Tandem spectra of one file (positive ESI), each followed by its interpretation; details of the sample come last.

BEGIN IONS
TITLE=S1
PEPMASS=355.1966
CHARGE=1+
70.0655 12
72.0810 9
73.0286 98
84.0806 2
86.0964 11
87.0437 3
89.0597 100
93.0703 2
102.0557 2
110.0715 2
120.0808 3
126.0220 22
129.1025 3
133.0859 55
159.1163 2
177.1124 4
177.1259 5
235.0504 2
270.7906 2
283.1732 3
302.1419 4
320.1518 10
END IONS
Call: Low-mass fragments fit 133.0859 C6H13O3+, 89.0597 C4H9O2+, 86.0964 C5H12N+, 73.0286 C3H5O2+, 72.0810 C4H10N+, 70.0655 C4H8N+. Tentative formulas, best first: C16H27N4O5+ 0.15. RT = 84 s

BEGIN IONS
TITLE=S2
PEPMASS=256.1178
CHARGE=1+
70.0653 3
72.0808 2
84.9600 15
86.0966 6 C5H12N+ loss of C7H6O5
89.0597 64 C4H9O2+ loss of C8H9NO3
133.0859 43 C6H13O3+ loss of C6H5NO2
136.0395 2
149.0591 2
151.0964 2
158.9278 9
176.9385 9
177.1125 2
192.1019 33 C11H14NO2+ loss of CH2O2 + H2O
194.9483 3
195.1198 2
204.9338 8
222.9443 3
232.9278 23
238.1071 100 C12H16NO4+ loss of H2O
239.1488 36
250.9394 13
256.1171 23 C12H18NO5+ (precursor)
END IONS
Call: Tentative composition C12H18NO5+. (p = 0.76). RT = 85 s

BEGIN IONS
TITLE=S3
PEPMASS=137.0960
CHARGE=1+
55.9350 45
56.9652 22
67.0546 64 C5H7+ loss of C4H6O
69.0338 26 C4H5O+ loss of C5H8
78.9501 10
79.0544 13 C6H7+ loss of C3H6O
81.0699 36 C6H9+ loss of C3H4O
88.0233 9
88.9681 9
90.9479 8
91.0542 99 C7H7+ loss of C2H6O
93.0699 73 C7H9+ loss of C2H4O
95.0490 9 C6H7O+ loss of C3H6
95.0856 81 C7H11+ loss of C2H2O
109.0645 13 C7H9O+ loss of C2H4
109.1009 39 C8H13+ loss of CO
110.0601 19
113.0359 9
114.9711 100
119.0856 28 C9H11+ loss of H2O
128.9507 76
137.0960 74 C9H13O+ (precursor)
END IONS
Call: Ion formula C9H13O+; adduct and structure open. (p = 1.00). RT = 85 s

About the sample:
Source given for the study: environmental samples
MS platform: Q Exactive
Preparation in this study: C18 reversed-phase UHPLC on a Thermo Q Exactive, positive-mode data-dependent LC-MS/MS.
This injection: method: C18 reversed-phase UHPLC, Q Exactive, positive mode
Title: EMP 500 Metabolomics
